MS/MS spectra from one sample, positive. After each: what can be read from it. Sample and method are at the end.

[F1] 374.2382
strong (>30%): 89.0599 [C4H9O2+] 101.0599 [C5H9O2+] 133.0861 [C6H13O3+] 145.0862 [C7H13O3+]
medium (5-30%): 57.0338 [C3H5O+] 87.0442 [C4H7O2+] 107.0706 [C4H11O3+] 151.0968 [C6H15O4+] 163.0968 [C7H15O4+] 195.1231 [C8H19O5+] 207.1231
weak (<5%): 59.0493 [C3H7O+] 99.0442 131.0702 177.1123 357.2128 [C15H33O9+]
Best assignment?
[M+NH4]+ of C15H32O9; a weak lead is 1,3-bis[2-[2-(2-hydroxyethoxy)ethoxy]ethoxy]propan-2-ol, OCCOCCOCCOCC(O)COCCOCCOCCO or something close to it. Class: Glycerolipids. Estimated probability 0.51. tR 10.7 min.
Chance of each structure for C15H32O9 [M+NH4]+: 1,3-bis[2-[2-(2-hydroxyethoxy)ethoxy]ethoxy]propan-2-ol, OCCOCCOCCOCC(O)COCCOCCOCCO, p=0.32; OCCOCCOCC(COCCOCCO)OCCOCCO, p=0.07; OCCOCCOCCOCCOCCOCCOCC(O)CO, p=0.04; something else, p=0.57

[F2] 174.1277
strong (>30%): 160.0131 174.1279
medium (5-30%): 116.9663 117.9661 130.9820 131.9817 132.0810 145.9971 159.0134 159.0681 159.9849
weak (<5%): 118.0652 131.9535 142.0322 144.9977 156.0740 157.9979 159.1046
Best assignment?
Ion formula probably C12H16N+. The call may need more than this one scan. tR 10.5 min.

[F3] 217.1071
strong (>30%): 155.0705 [C8H11O3+] 157.0183 217.1062 [C10H17O5+ (precursor)]
medium (5-30%): 83.0493 [C5H7O+] 111.0443 [C6H7O2+] 129.0547 [C6H9O3+] 143.0024 157.0114 173.0812 [C8H13O4+]
weak (<5%): 61.0109 83.0857 [C6H11+] 85.0651 [C5H9O+] 89.0237 101.0600 127.0758 128.9867 171.0340 199.0967 [C10H15O4+]
Identity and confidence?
Ion C10H17O5+, likely [M+H]+ of C10H16O5; structure open. This scan alone may not settle the call. Estimated probability 0.76. tR 10.7 min.
Chance of each structure: Lactone G (AA-DEG), O=C1CCCCC(=O)OCCOCCO1 as [M+H]+, p=0.17; bis(2-hydroxyethyl) hexanedioate, O=C(CCCCC(=O)OCCO)OCCO as [M+H-H2O]+, p=0.05; something else, p=0.78

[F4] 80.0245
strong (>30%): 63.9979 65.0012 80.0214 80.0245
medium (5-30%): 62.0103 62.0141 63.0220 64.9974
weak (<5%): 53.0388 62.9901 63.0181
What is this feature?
Composition C2H7OS+; not identified further. What was isolated is the M+1 isotope of that ion. tR 10.8 min.

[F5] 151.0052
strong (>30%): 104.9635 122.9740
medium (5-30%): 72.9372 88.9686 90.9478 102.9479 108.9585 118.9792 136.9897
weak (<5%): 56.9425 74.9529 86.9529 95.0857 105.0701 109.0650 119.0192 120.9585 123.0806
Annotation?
Reads as inorganic or metal-containing ion. Estimated probability 0.80. tR 10.7 min.

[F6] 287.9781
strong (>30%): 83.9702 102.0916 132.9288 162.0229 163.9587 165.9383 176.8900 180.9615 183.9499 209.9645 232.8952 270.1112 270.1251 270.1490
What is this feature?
Reads as inorganic or metal-containing ion. Estimated probability 0.65. tR 10.5 min.

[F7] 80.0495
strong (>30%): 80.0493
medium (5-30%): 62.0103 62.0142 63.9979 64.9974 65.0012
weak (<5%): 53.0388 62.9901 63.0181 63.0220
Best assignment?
Ion formula probably C5H6N+. tR 10.7 min.

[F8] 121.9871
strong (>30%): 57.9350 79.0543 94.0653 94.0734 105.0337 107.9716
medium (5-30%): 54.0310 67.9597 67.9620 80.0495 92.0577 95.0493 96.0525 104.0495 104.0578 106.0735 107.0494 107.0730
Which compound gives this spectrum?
Unknown. tR 10.6 min.

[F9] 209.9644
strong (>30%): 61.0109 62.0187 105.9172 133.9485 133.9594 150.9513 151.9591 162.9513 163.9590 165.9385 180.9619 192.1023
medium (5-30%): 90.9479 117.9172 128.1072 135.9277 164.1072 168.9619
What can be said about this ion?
Reads as inorganic or metal-containing ion. Estimated probability 0.80. tR 10.7 min.

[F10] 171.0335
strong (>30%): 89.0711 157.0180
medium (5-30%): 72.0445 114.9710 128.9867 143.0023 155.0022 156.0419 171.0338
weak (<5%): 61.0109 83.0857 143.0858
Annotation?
Likely calcium adduct ion: CaC7H10NNa+. Estimated probability 0.72. tR 10.7 min.

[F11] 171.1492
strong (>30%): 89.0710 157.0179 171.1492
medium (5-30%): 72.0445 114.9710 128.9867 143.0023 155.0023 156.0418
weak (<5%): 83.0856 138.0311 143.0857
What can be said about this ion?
Ion formula probably C9H19N2O+. tR 10.6 min.

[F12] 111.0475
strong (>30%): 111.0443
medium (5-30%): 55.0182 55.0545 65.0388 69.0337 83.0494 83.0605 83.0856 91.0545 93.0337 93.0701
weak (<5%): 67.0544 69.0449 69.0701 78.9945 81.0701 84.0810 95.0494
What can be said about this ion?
Unknown. tR 10.9 min.

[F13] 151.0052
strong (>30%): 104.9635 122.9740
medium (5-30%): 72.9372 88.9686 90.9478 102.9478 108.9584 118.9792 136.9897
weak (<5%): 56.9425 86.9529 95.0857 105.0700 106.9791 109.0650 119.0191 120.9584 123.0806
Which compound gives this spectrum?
Reads as inorganic or metal-containing ion. Estimated probability 0.80. tR 10.9 min.

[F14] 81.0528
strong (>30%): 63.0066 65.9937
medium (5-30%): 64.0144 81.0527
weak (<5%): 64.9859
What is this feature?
Ion formula probably C5H6N+. What was isolated is the M+1 isotope of that ion. tR 10.5 min.

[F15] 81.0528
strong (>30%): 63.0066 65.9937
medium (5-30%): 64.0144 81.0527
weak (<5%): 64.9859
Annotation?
Ion formula probably C5H6N+. What was isolated is the M+1 isotope of that ion. tR 10.7 min.

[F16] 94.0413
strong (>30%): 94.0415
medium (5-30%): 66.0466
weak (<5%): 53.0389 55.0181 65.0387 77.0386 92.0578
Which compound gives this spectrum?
Neutral losses: CO to 66.0466. Small ions: 65.0387 C5H5+, 53.0389 C4H5+. tR 10.9 min.

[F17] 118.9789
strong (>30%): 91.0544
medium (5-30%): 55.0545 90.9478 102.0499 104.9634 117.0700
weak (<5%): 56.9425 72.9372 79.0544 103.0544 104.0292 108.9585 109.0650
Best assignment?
Unassigned. tR 10.8 min.

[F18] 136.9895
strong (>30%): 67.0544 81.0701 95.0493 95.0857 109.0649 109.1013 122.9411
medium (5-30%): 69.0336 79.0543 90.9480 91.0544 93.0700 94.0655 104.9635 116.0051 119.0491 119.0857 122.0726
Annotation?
Neutral losses: CH4O to 104.9635, C2H6O to 90.9480. tR 10.8 min.

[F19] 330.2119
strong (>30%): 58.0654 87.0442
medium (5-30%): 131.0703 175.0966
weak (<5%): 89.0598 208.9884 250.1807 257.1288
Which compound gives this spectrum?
Small ions: 87.0442 C4H7O2+, 58.0654 C3H8N+. tR 10.7 min.

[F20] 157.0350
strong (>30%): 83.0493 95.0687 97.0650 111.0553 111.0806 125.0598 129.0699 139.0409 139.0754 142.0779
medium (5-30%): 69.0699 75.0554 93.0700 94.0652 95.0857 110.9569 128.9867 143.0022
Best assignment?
Ion formula probably C4H13O2S2+. This ion alone may not settle the call. tR 10.8 min.

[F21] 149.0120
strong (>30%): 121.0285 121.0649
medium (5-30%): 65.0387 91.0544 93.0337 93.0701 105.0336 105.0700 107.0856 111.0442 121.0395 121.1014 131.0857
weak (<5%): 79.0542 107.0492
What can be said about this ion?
Unassigned. tR 10.6 min.

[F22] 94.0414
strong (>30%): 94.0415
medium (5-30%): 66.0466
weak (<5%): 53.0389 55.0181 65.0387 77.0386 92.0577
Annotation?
Neutral losses: CO to 66.0466. Small ions: 65.0387 C5H5+, 53.0389 C4H5+. tR 10.5 min.

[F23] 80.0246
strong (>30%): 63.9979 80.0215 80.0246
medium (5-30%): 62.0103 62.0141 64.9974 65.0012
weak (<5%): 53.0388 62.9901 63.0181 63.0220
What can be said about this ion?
Composition C2H7OS+; not identified further. What was isolated is the M+1 isotope of that ion. tR 10.6 min.

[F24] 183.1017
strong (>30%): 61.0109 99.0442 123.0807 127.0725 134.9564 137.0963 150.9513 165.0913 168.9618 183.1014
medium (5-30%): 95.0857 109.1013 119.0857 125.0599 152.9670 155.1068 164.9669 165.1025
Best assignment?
Ion C10H15O3+, likely [M+H]+ of C10H14O3; structure open. tR 10.7 min.

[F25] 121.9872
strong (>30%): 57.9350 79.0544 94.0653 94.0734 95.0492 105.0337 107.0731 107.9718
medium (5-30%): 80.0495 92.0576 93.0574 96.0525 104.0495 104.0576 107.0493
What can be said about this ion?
Not annotated. tR 10.8 min.

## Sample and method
Acquired on: Q Exactive HF
Material: river surface water
Extract: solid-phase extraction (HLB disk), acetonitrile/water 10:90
Setting: river, Luxembourg monitoring
Method: LC-HRMS Q Exactive HF, positive mode
Project: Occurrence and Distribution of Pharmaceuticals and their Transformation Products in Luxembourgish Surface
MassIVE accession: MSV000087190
